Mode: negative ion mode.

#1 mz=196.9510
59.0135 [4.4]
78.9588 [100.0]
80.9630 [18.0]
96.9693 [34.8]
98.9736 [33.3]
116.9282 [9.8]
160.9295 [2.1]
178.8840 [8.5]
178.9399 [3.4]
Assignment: Likely inorganic or metal-containing ion. Estimated probability 0.80. The spectrum may be mixed. tR 528 s. CE 35.

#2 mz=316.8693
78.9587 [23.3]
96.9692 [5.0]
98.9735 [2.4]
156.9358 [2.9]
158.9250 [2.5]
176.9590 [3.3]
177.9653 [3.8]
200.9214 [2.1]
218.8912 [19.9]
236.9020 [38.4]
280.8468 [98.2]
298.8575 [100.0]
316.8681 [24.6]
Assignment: Likely inorganic or metal-containing ion. Estimated probability 0.80. tR 528 s. CE 35.

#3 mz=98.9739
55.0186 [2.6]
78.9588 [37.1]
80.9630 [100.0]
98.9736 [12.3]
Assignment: Likely inorganic or metal-containing ion. A better scan would help confirm this. Estimated probability 0.78. tR 529 s. CE 35.

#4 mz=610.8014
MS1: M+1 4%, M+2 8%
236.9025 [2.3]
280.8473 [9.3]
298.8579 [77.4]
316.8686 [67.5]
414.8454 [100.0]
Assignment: Likely inorganic or metal-containing ion. Estimated probability 0.80. tR 529 s. CE 35.

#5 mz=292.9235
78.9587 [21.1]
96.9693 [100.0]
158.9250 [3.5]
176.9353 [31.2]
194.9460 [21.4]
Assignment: Likely inorganic or metal-containing ion. Estimated probability 0.80. tR 530 s. CE 35.

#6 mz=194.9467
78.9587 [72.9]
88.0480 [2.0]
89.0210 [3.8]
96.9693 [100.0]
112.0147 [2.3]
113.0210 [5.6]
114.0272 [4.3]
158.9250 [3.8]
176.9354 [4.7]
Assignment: Likely inorganic or metal-containing ion. Estimated probability 0.80. tR 531 s. CE 35.

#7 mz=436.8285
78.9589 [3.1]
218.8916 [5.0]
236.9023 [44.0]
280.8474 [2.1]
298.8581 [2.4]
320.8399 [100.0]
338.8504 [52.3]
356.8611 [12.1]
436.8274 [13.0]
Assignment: Likely inorganic or metal-containing ion. Estimated probability 0.80. tR 531 s. CE 35.

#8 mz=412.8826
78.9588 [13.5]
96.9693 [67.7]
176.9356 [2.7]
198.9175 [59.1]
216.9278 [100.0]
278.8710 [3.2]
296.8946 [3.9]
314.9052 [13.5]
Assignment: Likely inorganic or metal-containing ion. Estimated probability 0.80. tR 532 s. CE 35.

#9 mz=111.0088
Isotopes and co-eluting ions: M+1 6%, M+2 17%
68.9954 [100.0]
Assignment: The ion is C5H3O3-. A better scan would help confirm this. Much of the strong signal is not assigned to this ion. tR 532 s. CE 35.

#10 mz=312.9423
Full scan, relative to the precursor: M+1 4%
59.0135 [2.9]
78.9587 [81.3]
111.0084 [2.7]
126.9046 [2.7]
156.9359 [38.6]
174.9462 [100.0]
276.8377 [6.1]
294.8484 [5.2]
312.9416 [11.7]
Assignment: Likely inorganic or metal-containing ion. Estimated probability 0.80. tR 533 s. CE 35.

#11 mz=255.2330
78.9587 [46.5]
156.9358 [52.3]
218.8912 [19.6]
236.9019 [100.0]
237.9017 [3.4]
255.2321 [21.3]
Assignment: Tentative composition C16H31O2-. Much of the strong signal is not assigned to this ion. The spectrum may be mixed. tR 534 s. CE 35.

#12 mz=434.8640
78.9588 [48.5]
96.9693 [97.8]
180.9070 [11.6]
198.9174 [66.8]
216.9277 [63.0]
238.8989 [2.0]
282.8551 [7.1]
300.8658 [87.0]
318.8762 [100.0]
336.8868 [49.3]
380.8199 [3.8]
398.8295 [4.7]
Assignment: Likely inorganic or metal-containing ion. Estimated probability 0.80. tR 535 s. CE 35.

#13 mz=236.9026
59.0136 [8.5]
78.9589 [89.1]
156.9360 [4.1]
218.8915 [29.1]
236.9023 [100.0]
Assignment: Likely inorganic or metal-containing ion. Estimated probability 0.80. tR 536 s. CE 35.

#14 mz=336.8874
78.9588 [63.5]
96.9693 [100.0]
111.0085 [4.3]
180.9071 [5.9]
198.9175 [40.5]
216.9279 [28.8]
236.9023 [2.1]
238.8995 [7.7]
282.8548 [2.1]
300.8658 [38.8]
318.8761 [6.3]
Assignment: Likely inorganic or metal-containing ion. Estimated probability 0.80. tR 539 s. CE 35.

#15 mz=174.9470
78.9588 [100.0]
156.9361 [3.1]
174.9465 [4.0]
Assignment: Likely inorganic or metal-containing ion. Estimated probability 0.80. tR 540 s. CE 35.

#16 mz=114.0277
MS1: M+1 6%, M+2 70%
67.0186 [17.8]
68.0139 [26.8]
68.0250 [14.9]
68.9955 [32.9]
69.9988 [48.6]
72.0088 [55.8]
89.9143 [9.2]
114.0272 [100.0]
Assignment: No confident match or formula. tR 541 s. CE 35.

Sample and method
Organism: Homo sapiens
MS platform: Thermo Orbitrap Fusion Lumos Tribrid
Method: HILIC negative mode
Clinical group: leukemia
Material: pre-infusion CD19 CAR-T cells
Sample: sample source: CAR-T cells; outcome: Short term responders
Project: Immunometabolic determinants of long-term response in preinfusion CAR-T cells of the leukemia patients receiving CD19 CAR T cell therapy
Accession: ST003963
